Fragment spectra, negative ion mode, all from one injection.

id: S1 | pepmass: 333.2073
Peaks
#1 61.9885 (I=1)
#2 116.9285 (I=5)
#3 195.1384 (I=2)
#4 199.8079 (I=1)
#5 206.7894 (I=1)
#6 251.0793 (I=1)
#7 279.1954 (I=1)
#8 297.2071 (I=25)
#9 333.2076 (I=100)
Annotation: C20H29O4-; most likely C20H30O4 as [M-H]-. No structure assigned. CE 27.5.

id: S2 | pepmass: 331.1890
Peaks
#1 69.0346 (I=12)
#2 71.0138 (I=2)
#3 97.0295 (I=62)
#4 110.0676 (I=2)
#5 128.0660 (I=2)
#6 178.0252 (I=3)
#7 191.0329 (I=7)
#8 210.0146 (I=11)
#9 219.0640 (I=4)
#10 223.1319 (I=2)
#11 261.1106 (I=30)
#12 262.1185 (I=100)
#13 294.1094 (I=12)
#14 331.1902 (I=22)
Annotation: Small ions: 97.0295 C5H5O2-, 69.0346 C4H5O-. No formula scored well. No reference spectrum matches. CE 27.5.

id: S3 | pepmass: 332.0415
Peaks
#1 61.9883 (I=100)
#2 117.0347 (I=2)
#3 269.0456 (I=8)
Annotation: Ion formula probably C15H10NO8-. CE 27.5.

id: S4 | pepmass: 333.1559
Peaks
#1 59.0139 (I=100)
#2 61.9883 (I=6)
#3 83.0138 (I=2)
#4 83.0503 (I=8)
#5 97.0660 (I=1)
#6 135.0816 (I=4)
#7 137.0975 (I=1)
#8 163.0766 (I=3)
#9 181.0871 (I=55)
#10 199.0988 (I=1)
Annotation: Candidate ion formulas, none certain: C15H25O8- (89% of fragment height); C16H21N4O4- (100% of fragment height). If C15H25O8-: main product ions: 181.0871 C10H13O3-, 83.0503 C5H7O-, 59.0139 C2H3O2-. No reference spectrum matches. CE 27.5.

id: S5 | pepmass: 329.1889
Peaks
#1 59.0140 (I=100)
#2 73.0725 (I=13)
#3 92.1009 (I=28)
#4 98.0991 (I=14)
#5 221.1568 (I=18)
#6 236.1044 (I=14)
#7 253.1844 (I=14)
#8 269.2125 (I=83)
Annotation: Small ions: 59.0140 C2H3O2-. Candidate ion formulas, none certain: C17H30O4P- (44% of fragment height). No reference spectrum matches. CE 27.5.

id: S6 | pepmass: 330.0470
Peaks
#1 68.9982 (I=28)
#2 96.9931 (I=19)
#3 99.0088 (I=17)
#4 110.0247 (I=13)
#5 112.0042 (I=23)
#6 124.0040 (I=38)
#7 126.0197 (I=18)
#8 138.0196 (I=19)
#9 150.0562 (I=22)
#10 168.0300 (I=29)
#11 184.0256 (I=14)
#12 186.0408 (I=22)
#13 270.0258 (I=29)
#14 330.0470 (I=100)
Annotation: Losses from the precursor: C2H4O2 to 270.0258. Candidate ion formulas, none certain: C12H12NO10- (96% of fragment height). If right, neutral C12H13NO10, [M-H]-. If C12H12NO10-: main product ions: 270.0258 C10H8NO8-, 186.0408 C7H8NO5-, 184.0256 C7H6NO5-, 168.0300 C7H6NO4-, 150.0562 C8H8NO2-, 138.0196 C6H4NO3-, 126.0197 C5H4NO3-, 112.0042 C4H2NO3-, 110.0247 C5H4NO2-, 99.0088 C4H3O3-, 96.9931 C4HO3-, 68.9982 C3HO2-. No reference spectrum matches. CE 27.5.

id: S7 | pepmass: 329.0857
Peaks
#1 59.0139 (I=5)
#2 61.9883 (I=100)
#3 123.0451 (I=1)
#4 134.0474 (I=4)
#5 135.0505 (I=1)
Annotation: Small ions: 59.0139 C2H3O2-. No formula scored well. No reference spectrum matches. CE 27.5.

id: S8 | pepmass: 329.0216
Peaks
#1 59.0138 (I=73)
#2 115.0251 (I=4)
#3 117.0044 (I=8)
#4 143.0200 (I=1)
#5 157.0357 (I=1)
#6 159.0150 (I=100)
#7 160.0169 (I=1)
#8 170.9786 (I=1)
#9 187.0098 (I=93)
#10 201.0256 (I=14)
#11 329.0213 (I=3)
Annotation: Small ions: 59.0138 C2H3O2-. Candidate ion formulas, none certain: C13H8F3N2O3S- (97% of fragment height). If right, neutral C13H9F3N2O3S, [M-H]-. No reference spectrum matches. CE 27.5.

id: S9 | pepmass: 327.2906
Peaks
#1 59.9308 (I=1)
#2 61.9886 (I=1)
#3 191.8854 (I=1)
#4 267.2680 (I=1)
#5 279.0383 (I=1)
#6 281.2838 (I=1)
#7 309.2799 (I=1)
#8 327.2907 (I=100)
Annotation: Composition C20H39O3-; not identified further. CE 27.5.

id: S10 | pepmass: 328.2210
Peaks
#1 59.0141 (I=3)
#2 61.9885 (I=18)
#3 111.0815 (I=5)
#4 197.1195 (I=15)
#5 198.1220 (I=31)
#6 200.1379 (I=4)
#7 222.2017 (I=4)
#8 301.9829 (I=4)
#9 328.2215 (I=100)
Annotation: Small ions: 111.0815 C7H11O-, 59.0141 C2H3O2-. No formula scored well. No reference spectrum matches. CE 27.5.

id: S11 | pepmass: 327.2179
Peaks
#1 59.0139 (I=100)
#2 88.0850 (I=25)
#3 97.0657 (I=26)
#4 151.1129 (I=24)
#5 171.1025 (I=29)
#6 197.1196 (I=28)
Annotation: Ion formula probably C18H31O5-. CE 27.5.
Peak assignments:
59.0139 C2H3O2-
97.0657 C6H9O-
151.1129 C10H15O-
171.1025 C9H15O3-

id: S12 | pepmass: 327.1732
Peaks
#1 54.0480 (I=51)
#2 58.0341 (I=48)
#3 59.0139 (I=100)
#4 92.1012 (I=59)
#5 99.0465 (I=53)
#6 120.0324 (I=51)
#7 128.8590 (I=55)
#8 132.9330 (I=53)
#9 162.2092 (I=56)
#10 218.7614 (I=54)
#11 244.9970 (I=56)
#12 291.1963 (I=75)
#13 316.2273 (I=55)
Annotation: Ion formula probably C18H28ClO3-. Some main peaks are unassigned, so the spectrum may be mixed. CE 27.5.

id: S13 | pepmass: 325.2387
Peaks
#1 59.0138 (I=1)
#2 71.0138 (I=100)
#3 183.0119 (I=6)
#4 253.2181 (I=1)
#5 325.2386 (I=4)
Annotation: C19H33O4-; most likely C19H34O4 as [M-H]-. No structure assigned. CE 27.5.
Possible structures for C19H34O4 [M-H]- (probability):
4-(13-methyltetradecoxy)-4-oxobut-2-enoic acid, CC(C)CCCCCCCCCCCCOC(=O)C=CC(=O)O 15%
4-oxo-4-pentadecoxybut-2-enoic acid, CCCCCCCCCCCCCCCOC(=O)C=CC(=O)O 8%
4-(5-ethyltridecan-6-yloxy)-4-oxobut-2-enoic acid, CCCCCCCC(OC(=O)C=CC(=O)O)C(CC)CCCC 4%
4-oxo-4-pentadecan-3-yloxybut-2-enoic acid, CCCCCCCCCCCCC(CC)OC(=O)C=CC(=O)O 4%
4-(3-methyltetradecan-2-yloxy)-4-oxobut-2-enoic acid, CCCCCCCCCCCC(C)C(C)OC(=O)C=CC(=O)O 4%
something else 65%
Peak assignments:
71.0138 C3H3O2-
325.2386 C19H33O4- precursor

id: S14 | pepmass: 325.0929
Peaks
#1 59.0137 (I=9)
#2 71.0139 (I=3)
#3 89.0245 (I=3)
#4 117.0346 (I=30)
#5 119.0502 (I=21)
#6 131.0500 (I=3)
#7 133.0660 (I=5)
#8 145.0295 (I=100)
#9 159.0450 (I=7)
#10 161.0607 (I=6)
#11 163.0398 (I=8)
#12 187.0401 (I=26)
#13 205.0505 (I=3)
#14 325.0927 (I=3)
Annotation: Tentatively O=C(C=Cc1ccc(O)cc1)OC1C(O)OC(CO)C(O)C1O or a related isomer (C15H18O8, [M-H]-). Likely class: Cinnamic acids and derivatives. CE 27.5.
Possible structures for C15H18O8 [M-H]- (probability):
O=C(C=Cc1ccc(O)cc1)OC1C(O)OC(CO)C(O)C1O 22%
O=C(C=Cc1ccc(O)cc1)OC1C(CO)OC(O)C(O)C1O 3%
something else 75%
Peak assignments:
59.0137 C2H3O2-
117.0346 C8H5O-
119.0502 C8H7O-
133.0660 C9H9O-
145.0295 C9H5O2-
159.0450 C10H7O2-
161.0607 C10H9O2-
163.0398 C9H7O3-
187.0401 C11H7O3-
325.0927 C15H17O8- precursor

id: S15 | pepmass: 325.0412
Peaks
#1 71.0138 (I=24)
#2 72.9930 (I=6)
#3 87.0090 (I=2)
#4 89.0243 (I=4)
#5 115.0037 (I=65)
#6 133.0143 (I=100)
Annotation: Candidate ion formulas, none certain: C10H13O12- (100% of fragment height); C11H17O7S2- (100% of fragment height). If right, neutral C10H14O12, [M-H]-. If C10H13O12-: peaks explained: 133.0143 C4H5O5-, 115.0037 C4H3O4-, 89.0243 C3H5O3-, 72.9930 C2HO3-, 71.0138 C3H3O2-. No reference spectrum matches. CE 27.5.

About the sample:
Study organism: Cycas revoluta
Mass spectrometer: Q Exactive
Title: Reference metabolome of Cycas revoluta, several tissues, redundant spectra removed
